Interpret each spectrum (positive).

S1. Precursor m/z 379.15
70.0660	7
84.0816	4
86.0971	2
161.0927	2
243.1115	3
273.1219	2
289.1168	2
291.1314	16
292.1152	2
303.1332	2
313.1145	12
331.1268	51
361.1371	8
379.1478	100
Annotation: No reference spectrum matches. Formula: undetermined. Low-mass fragments fit 84.0816 C5H10N+, 70.0660 C4H8N+. tR 8.4 min.

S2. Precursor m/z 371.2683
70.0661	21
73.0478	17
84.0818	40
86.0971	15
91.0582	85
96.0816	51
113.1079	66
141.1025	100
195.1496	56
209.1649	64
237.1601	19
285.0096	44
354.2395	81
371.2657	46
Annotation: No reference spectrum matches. Formula: undetermined. Low-mass fragments fit 113.1079 C6H13N2+, 96.0816 C6H10N+, 86.0971 C5H12N+, 84.0818 C5H10N+, 70.0661 C4H8N+. tR 8.4 min.

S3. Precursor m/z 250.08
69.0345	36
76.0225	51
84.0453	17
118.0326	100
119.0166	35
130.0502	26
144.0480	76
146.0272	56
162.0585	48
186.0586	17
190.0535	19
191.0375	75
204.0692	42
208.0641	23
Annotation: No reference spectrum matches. Formula: undetermined. Low-mass fragments fit 84.0453 C4H6NO+. tR 8.4 min.

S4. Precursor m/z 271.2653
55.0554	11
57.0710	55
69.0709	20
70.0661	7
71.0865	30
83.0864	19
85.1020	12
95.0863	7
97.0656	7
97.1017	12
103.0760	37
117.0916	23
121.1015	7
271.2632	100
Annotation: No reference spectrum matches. Formula: undetermined. Low-mass fragments fit 97.1017 C7H13+, 85.1020 C6H13+, 83.0864 C6H11+, 71.0865 C5H11+, 70.0661 C4H8N+, 69.0709 C5H9+, 57.0710 C4H9+, 55.0554 C4H7+. tR 8.4 min.

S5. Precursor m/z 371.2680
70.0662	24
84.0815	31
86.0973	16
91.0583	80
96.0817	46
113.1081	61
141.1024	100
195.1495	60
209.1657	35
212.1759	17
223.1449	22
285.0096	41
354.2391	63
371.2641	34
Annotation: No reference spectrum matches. Formula: undetermined. Low-mass fragments fit 113.1081 C6H13N2+, 96.0817 C6H10N+, 86.0973 C5H12N+, 84.0815 C5H10N+, 70.0662 C4H8N+. tR 8.4 min.

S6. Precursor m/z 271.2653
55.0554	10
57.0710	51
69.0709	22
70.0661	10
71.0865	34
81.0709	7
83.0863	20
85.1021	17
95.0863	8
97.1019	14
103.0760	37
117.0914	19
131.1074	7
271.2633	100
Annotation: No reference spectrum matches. Formula: undetermined. Low-mass fragments fit 97.1019 C7H13+, 85.1021 C6H13+, 83.0863 C6H11+, 71.0865 C5H11+, 70.0661 C4H8N+, 69.0709 C5H9+, 57.0710 C4H9+, 55.0554 C4H7+. tR 8.4 min.

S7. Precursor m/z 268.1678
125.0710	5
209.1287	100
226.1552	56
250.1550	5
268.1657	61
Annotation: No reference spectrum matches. Formula: undetermined. tR 8.4 min.

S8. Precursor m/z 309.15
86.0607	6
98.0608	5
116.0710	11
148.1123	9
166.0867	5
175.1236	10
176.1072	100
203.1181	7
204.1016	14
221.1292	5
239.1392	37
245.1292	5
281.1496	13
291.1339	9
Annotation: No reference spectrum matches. Formula: undetermined. Low-mass fragments fit 116.0710 C5H10NO2+, 86.0607 C4H8NO+. tR 8.4 min.

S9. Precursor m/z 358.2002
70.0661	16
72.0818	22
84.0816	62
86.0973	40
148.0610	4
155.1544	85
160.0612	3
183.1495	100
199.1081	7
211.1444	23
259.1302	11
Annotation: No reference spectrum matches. Formula: undetermined. Low-mass fragments fit 155.1544 C9H19N2+, 86.0973 C5H12N+, 84.0816 C5H10N+, 72.0818 C4H10N+, 70.0661 C4H8N+. tR 8.4 min.

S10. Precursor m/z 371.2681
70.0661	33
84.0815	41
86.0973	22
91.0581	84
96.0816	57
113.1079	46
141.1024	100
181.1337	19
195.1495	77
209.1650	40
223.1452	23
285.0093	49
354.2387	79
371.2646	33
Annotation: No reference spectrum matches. Formula: undetermined. Low-mass fragments fit 113.1079 C6H13N2+, 96.0816 C6H10N+, 86.0973 C5H12N+, 84.0815 C5H10N+, 70.0661 C4H8N+. tR 8.4 min.

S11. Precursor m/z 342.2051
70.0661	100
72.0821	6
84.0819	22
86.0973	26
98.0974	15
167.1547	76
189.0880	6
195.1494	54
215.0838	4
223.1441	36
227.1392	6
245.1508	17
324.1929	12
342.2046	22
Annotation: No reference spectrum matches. Formula: undetermined. Low-mass fragments fit 98.0974 C6H12N+, 86.0973 C5H12N+, 84.0819 C5H10N+, 72.0821 C4H10N+, 70.0661 C4H8N+. tR 8.4 min.

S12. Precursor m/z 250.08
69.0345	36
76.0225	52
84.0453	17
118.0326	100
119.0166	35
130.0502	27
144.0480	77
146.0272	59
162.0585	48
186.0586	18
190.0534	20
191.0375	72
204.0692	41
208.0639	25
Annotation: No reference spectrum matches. Formula: undetermined. Low-mass fragments fit 84.0453 C4H6NO+. tR 8.4 min.

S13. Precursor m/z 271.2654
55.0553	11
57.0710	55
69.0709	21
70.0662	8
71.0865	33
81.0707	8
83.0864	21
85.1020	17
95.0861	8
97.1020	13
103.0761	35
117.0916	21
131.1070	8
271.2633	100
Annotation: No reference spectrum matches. Formula: undetermined. Low-mass fragments fit 97.1020 C7H13+, 85.1020 C6H13+, 83.0864 C6H11+, 71.0865 C5H11+, 70.0662 C4H8N+, 69.0709 C5H9+, 57.0710 C4H9+, 55.0553 C4H7+. tR 8.4 min.

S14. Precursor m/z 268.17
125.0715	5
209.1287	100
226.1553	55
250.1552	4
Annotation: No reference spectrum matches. Formula: undetermined. tR 8.4 min.

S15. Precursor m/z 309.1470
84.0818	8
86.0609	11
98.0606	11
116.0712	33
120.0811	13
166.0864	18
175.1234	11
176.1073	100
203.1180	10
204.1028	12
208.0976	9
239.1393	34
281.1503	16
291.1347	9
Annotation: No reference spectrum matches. Formula: undetermined. Low-mass fragments fit 116.0712 C5H10NO2+, 86.0609 C4H8NO+, 84.0818 C5H10N+. tR 8.4 min.

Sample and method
Source: Streptomyces coelicolor
Mass spectrometer: Diones UltiMate 3000
Preparation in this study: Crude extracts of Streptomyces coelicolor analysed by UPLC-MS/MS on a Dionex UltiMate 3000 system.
Title: Streptomyces data August 2019
